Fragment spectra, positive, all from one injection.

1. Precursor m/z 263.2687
	95.0851|222
	104.9920|429
	109.1010|250
	121.1009|222
	123.0803|325
	132.1381|10000 C7H18NO+
	137.0959|282
	175.1115|257
	203.1064|366
	205.0849|249
	217.1217|243
	217.1584|322
	227.1429|265
	245.1166|360
	245.1528|611
	245.1889|295
	245.2260|446
Best ion formula, uncertain: C14H35N2O2+. (p = 0.74). Elutes at 11.3 min.

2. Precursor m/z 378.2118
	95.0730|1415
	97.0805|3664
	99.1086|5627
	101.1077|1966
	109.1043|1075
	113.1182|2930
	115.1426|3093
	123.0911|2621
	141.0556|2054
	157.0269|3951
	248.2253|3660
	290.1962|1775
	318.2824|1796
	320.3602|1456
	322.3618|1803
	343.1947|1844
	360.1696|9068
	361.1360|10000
By mass alone: 123.0911 C7H11N2+, 101.1077 C5H13N2+. Formula: undetermined. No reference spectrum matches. Elutes at 11.3 min.

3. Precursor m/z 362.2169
	95.0853|2094 C7H11+
	97.0643|7160 C6H9O+
	99.0438|10000 C5H7O2+
	101.0595|3951 C5H9O2+
	109.0653|1637 C7H9O+
	109.1012|1981 C8H13+
	111.0435|1265 C6H7O2+
	111.0799|1373 C7H11O+
	113.0595|5979 C6H9O2+
	115.0751|2937 C6H11O2+
	121.1014|2305 C9H13+
	123.0804|3754 C8H11O+
	131.0705|1899 C6H11O3+
	132.1387|1822
	137.0961|2014 C9H13O+
	141.0911|2967 C8H13O2+
	157.0867|2327 C8H13O3+
	344.2214|1369
C17H32NO7+; most likely C17H28O7 as [M+NH4]+. No structure assigned. (p = 0.79). Elutes at 11.3 min.

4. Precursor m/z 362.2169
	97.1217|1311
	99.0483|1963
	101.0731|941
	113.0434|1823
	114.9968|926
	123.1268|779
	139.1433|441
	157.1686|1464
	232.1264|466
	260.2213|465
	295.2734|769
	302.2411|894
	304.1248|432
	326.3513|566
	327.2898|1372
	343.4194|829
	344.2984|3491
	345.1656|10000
Composition C17H32NO7+; not identified further. A better scan would help confirm this. Elutes at 11.3 min.

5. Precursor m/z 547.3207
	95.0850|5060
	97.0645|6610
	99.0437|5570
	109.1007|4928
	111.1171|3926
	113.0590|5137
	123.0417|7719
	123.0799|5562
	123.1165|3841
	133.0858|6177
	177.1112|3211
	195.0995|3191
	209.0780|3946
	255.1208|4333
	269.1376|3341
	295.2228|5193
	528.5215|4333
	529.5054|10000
By mass alone: 133.0858 C6H13O3+, 123.1165 C9H15+, 111.1171 C8H15+, 109.1007 C8H13+, 99.0437 C5H7O2+, 97.0645 C6H9O+, 95.0850 C7H11+. Possible markers: 133.0858 (polyethylene glycol unit). Formula: undetermined. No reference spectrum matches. Elutes at 11.3 min.

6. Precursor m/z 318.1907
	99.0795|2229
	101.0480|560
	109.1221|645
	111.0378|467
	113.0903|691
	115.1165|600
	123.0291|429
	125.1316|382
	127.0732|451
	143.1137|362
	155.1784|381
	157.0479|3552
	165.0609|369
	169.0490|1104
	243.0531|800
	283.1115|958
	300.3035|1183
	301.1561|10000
Composition C15H28NO6+; not identified further. A better scan would help confirm this. Some main peaks are unassigned, so the spectrum may be mixed. Elutes at 11.4 min.

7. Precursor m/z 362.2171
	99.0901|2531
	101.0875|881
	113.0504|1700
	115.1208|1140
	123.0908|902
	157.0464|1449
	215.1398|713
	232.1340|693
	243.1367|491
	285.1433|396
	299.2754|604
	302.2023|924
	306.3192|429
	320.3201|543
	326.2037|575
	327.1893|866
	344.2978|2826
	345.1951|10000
Best ion formula, uncertain: C17H32NO7+. A better scan would help confirm this. Elutes at 11.5 min.

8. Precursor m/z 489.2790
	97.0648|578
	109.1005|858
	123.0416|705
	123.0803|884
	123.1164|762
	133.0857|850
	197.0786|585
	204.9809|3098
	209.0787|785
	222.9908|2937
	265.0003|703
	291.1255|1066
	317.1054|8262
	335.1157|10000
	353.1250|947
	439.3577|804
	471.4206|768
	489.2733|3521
By mass alone: 133.0857 C6H13O3+, 123.1164 C9H15+, 123.0803 C8H11O+, 109.1005 C8H13+, 97.0648 C6H9O+. Formula: undetermined. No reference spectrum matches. Elutes at 11.5 min.

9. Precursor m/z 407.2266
	95.0852|814 C7H11+
	109.1006|1142 C8H13+
	111.1169|1160 C8H15+
	123.0417|2572
	123.0800|1523 C8H11O+
	123.1160|846 C9H15+
	136.9724|10000 C3H5O2S2+
	137.1323|742 C10H17+
	164.9670|1091 C4H5O3S2+
	182.9775|1979 C4H7O4S2+
	193.0838|936
	233.1148|1064
	237.1106|816
	293.1366|1654
	347.1839|1903
	371.2980|802
	389.2594|2193
	389.3326|745
C20H39O4S2+; most likely C20H38O4S2 as [M+H]+. No structure assigned. A better scan would help confirm this. (p = 0.77). Elutes at 11.5 min.
Structure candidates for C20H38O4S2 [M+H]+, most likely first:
- CCCCC(CC)COC(=O)CSSCC(=O)OCC(CC)CCCC, p=14%
- CCCCCCCCCCCCCCCCOC(=O)CSSCC(=O)O (in silico), p=4%
- CC(C)CCCCCOC(=O)CSSCC(=O)OCCCCCC(C)C, p=3%
- octyl 2-[(2-octoxy-2-oxoethyl)disulfanyl]acetate, CCCCCCCCOC(=O)CSSCC(=O)OCCCCCCCC, p=3%
- none of these, p=76%

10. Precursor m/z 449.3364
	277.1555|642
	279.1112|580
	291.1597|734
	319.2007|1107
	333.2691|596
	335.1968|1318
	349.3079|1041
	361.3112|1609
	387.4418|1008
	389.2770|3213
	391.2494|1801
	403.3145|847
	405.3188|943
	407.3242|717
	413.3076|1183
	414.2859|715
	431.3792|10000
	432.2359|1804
Best ion formula, uncertain: C26H45N2O4+. A better scan would help confirm this. Elutes at 11.5 min.

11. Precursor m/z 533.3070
	95.0853|2356 C7H11+
	97.0646|3034 C6H9O+
	99.0436|2962 C5H7O2+
	109.1011|3407 C8H13+
	113.0596|2281 C6H9O2+
	123.0414|4563 C5H8NaO2+
	123.0807|3931 C8H11O+
	133.0859|5421
	137.0575|2504 C6H10NaO2+
	177.1128|2484
	195.0997|3032 C9H16NaO3+
	197.0784|2294 C8H14NaO4+
	255.1205|4243 C11H20NaO5+
	473.4376|2577
	474.8697|2468
	497.4362|8453
	515.4468|10000
	533.3130|7211 C28H46NaO8+ (precursor)
Best ion formula, uncertain: C28H46NaO8+. A better scan would help confirm this. (p = 0.75). Elutes at 11.5 min.

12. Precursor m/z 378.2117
	95.0857|2334 C7H11+
	97.0644|10000 C6H9O+
	99.0436|7915 C5H7O2+
	101.0594|4325 C5H9O2+
	111.0794|2297 C7H11O+
	113.0596|3974 C6H9O2+
	115.0755|5328 C6H11O2+
	123.0804|3074 C8H11O+
	125.0195|1867
	131.0699|2608 C6H11O3+
	141.0910|3997 C8H13O2+
	142.0984|3538
	161.8848|1530
	279.9767|2628
	296.3036|1949
	335.3083|1982
	339.0294|1708
	360.2100|1469
Best ion formula, uncertain: C17H32NO8+. The call may need more than this one scan. (p = 0.59). Elutes at 11.6 min.

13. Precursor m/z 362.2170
	95.0852|1104 C7H11+
	97.0644|5895 C6H9O+
	99.0436|10000 C5H7O2+
	101.0594|3165 C5H9O2+
	109.1007|1553 C8H13+
	111.0806|1655 C7H11O+
	113.0594|5394 C6H9O2+
	115.0751|3070 C6H11O2+
	115.8579|876
	123.0800|2448 C8H11O+
	131.0707|1790 C6H11O3+
	137.0956|1247 C9H13O+
	157.0864|2705 C8H13O3+
	170.0475|858
	250.3119|842
C17H32NO7+; most likely C17H28O7 as [M+NH4]+. No structure assigned. (p = 0.80). Elutes at 11.6 min.

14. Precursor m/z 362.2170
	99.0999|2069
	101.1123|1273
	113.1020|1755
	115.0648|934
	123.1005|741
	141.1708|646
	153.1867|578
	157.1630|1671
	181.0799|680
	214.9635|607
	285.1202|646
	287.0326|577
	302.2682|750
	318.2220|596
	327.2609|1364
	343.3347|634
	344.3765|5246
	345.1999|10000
Composition C17H32NO7+; not identified further. A better scan would help confirm this. Elutes at 11.6 min.

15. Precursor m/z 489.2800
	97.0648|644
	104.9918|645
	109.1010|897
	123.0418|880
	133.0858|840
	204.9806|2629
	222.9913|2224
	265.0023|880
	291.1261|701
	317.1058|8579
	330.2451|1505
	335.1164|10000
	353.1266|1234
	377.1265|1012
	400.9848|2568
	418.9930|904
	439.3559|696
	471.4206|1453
By mass alone: 133.0858 C6H13O3+, 109.1010 C8H13+, 97.0648 C6H9O+. Formula: undetermined. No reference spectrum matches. Elutes at 11.7 min.

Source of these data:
Instrument: LTQ Velos ETD
Study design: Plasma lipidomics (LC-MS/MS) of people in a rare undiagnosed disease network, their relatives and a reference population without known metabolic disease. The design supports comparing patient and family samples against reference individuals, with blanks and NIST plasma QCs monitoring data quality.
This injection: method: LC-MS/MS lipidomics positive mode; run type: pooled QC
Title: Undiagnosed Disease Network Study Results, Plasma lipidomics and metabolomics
